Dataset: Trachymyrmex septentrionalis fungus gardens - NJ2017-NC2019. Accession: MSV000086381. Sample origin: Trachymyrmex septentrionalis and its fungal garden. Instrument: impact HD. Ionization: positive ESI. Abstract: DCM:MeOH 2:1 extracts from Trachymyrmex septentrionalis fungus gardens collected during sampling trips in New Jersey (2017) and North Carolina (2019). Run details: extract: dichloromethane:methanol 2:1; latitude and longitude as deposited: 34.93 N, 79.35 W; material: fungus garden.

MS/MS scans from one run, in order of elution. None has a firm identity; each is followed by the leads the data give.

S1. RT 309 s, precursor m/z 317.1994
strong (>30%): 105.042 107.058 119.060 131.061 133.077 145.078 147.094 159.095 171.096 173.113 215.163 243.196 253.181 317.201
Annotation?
Not annotated.

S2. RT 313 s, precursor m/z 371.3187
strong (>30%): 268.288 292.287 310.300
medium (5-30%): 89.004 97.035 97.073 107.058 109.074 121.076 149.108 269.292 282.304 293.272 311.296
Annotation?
Neutral losses: C2H4O2 to 311.296, C6H6 to 293.272. By mass alone: 121.076 C7H9N2+.

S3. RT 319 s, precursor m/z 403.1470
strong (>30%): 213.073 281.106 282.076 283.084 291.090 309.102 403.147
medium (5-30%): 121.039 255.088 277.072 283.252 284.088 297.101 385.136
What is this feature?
Likely iron adduct ion: FeC17H33NO4S+.

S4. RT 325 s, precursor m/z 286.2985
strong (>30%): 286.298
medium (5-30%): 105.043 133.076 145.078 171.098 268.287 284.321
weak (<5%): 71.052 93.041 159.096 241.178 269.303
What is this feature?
Neutral losses: H2O to 268.287.

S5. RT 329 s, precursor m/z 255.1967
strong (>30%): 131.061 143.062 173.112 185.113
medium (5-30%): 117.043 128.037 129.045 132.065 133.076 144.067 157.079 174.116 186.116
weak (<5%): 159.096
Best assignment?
No confident match or formula.

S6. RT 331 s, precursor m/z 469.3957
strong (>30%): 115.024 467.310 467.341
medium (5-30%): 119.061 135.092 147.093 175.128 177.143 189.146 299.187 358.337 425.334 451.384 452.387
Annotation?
Neutral losses: H2O to 451.384. By mass alone: 135.092 C8H11N2+.

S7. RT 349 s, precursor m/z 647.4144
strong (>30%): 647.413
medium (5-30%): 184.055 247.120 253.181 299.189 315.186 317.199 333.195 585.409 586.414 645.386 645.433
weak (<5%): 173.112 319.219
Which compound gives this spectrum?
No confident match or formula.

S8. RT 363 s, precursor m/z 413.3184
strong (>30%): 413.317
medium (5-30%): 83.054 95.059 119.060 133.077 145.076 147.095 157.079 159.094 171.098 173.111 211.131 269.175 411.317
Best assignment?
By mass alone: 145.076 C9H9N2+, 119.060 C7H7N2+.

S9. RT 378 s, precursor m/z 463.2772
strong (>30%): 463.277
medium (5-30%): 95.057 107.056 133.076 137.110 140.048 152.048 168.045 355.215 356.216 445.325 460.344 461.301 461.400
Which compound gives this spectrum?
By mass alone: 133.076 C8H9N2+.

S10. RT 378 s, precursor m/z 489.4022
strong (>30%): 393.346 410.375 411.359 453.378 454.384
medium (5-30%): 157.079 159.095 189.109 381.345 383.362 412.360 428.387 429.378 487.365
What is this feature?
Unknown.

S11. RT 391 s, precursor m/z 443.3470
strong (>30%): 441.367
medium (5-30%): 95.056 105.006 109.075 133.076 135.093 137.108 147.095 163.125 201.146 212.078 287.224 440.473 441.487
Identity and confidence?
By mass alone: 133.076 C8H9N2+.

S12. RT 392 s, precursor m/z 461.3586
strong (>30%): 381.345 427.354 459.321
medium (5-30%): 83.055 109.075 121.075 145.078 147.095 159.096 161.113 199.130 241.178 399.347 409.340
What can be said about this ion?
Unassigned.

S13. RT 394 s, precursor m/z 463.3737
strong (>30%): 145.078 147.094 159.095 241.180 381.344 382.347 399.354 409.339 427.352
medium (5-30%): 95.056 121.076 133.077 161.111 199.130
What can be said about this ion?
Neutral losses: 2 H2O to 427.352. By mass alone: 121.076 C7H9N2+.

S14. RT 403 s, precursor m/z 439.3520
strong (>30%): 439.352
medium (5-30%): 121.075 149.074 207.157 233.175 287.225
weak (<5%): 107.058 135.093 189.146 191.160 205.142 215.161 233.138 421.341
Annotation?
Neutral losses: H2O to 421.341.

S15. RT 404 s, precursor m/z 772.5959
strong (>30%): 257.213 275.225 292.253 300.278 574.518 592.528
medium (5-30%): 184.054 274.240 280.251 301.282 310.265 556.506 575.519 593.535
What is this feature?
Not annotated.
